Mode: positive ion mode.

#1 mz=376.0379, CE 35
307.974	100	C10H9Cl3N3O2+ (loss of C5H8)
308.961	7
Tentatively Prochloraz, CCCN(CCOc1c(Cl)cc(Cl)cc1Cl)C(=O)n1ccnc1 (C15H16Cl3N3O2, [M+H]+). This scan alone may not settle the call. Confidence 0.65. It comes off at 7.3 min.
Structure candidates for C15H16Cl3N3O2 [M+H]+, most likely first: Prochloraz, CCCN(CCOc1c(Cl)cc(Cl)cc1Cl)C(=O)n1ccnc1: 0.65; not listed: 0.35

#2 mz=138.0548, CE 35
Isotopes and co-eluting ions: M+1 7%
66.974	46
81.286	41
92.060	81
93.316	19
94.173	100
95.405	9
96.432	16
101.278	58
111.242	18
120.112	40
Ion formula probably C7H8NO2+. This scan alone may not settle the call. Some main peaks are unassigned, so the spectrum may be mixed. It comes off at 6.7 min.

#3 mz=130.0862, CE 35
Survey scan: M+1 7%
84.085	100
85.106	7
Ion formula probably C6H12NO2+. This scan alone may not settle the call. It comes off at 7.2 min.

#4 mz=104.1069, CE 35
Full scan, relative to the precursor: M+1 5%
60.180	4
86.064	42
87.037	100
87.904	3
Ion formula probably C5H14NO+. This scan alone may not settle the call. Some main peaks are unassigned, so the spectrum may be mixed. It comes off at 6.0 min.

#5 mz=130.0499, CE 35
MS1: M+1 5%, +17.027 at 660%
84.019	100
85.029	5	C4H5O2+ (loss of CH3NO)
102.036	6
Ion formula probably C5H8NO3+. Confidence 0.69. It comes off at 5.9 min.

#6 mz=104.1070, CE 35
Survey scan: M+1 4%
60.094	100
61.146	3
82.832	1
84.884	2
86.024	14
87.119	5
Ion formula probably C5H14NO+. This scan alone may not settle the call. It comes off at 5.9 min.

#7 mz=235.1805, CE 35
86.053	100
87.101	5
Ion formula probably C14H23N2O+. Some main peaks are unassigned, so the spectrum may be mixed. It comes off at 7.2 min.

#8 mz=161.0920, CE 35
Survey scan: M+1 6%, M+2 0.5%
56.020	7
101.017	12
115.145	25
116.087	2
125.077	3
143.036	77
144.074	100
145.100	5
Ion formula probably C6H13N2O3+. This scan alone may not settle the call. Some main peaks are unassigned, so the spectrum may be mixed. It comes off at 6.7 min.

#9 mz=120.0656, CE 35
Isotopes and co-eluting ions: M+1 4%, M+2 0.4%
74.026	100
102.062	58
Ion formula C4H10NO3+; adduct and structure open. This scan alone may not settle the call. Some main peaks are unassigned, so the spectrum may be mixed. It comes off at 5.9 min.

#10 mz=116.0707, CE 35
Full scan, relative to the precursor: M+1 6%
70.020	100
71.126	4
Ion formula probably C5H10NO2+. This scan alone may not settle the call. Some main peaks are unassigned, so the spectrum may be mixed. It comes off at 6.6 min.

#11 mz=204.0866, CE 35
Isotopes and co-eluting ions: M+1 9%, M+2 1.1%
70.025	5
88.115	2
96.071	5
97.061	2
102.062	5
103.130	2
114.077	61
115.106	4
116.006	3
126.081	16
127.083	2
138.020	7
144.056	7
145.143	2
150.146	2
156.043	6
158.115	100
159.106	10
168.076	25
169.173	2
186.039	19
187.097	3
Ion formula probably C8H14NO5+. This scan alone may not settle the call. Some main peaks are unassigned, so the spectrum may be mixed. It comes off at 6.3 min.

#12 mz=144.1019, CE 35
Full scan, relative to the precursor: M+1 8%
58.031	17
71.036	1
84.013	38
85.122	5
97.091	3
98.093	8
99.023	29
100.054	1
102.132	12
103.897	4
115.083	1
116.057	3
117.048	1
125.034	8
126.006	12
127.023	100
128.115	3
Ion formula probably C7H14NO2+. Some main peaks are unassigned, so the spectrum may be mixed. It comes off at 7.1 min.

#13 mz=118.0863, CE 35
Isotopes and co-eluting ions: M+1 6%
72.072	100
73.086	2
Ion formula probably C5H12NO2+. This scan alone may not settle the call. Some main peaks are unassigned, so the spectrum may be mixed. It comes off at 7.2 min.

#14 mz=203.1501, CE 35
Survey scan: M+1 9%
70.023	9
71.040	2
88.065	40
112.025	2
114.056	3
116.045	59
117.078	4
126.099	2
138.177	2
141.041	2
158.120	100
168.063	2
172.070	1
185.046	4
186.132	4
Ion formula probably C8H19N4O2+. This scan alone may not settle the call. Some main peaks are unassigned, so the spectrum may be mixed. It comes off at 6.5 min.

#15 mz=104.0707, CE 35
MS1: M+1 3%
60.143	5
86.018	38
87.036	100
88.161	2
Ion formula probably C4H10NO2+. This scan alone may not settle the call. Some main peaks are unassigned, so the spectrum may be mixed. It comes off at 6.1 min.

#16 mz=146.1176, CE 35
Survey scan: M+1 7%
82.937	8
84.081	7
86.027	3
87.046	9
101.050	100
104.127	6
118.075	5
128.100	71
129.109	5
Ion formula probably C7H16NO2+. Some main peaks are unassigned, so the spectrum may be mixed. It comes off at 7.2 min.

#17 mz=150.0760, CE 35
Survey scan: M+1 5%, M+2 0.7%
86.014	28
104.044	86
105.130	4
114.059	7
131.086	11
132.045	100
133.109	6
Ion formula C5H12NO4+; adduct and structure open. This scan alone may not settle the call. Some main peaks are unassigned, so the spectrum may be mixed. It comes off at 6.0 min.

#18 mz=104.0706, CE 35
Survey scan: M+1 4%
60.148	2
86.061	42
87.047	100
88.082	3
Ion formula C4H10NO2+; adduct and structure open. It comes off at 6.0 min.

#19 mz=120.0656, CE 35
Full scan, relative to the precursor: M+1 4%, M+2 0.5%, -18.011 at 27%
56.117	1
74.022	100	C2H4NO2+ (loss of C2H6O)
102.043	87
Ion formula probably C4H10NO3+. Confidence 0.66. It comes off at 6.0 min.
Structure candidates for C4H9NO3 [M+H]+, most likely first: Homoserine, NC(CCO)C(=O)O: 0.18; threonine, CC(O)C(N)C(=O)O: 0.08; not listed: 0.74

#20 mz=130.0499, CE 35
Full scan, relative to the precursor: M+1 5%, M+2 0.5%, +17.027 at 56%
84.044	100	C4H6NO+ (loss of CH2O2)
85.001	5
102.075	2
Ion formula C5H8NO3+; adduct and structure open. Confidence 1.00. It comes off at 6.0 min.
Structure candidates for C5H7NO3 [M+H]+, most likely first: Pyroglutamic acid, O=C1CCC(C(=O)O)N1: 0.25; not listed: 0.75

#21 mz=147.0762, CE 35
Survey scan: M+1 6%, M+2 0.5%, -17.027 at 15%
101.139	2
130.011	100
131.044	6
Ion formula probably C5H11N2O3+. Another ion of the same compound would help confirm this. Some main peaks are unassigned, so the spectrum may be mixed. It comes off at 5.9 min.

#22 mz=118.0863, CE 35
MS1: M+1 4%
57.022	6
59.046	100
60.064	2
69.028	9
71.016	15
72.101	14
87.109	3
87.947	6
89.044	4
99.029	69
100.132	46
Ion formula probably C5H12NO2+. Some main peaks are unassigned, so the spectrum may be mixed. It comes off at 6.3 min.

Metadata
Organism listed for the study: Cucurbita maxima
Instrument: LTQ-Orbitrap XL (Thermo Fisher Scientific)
Run details: tissue: fruit; isolate: KDRI2022_SE67_CM0001; organism: Cucurbita maxima; treatment: raw
Project: LC-MS analysis of boiled squash
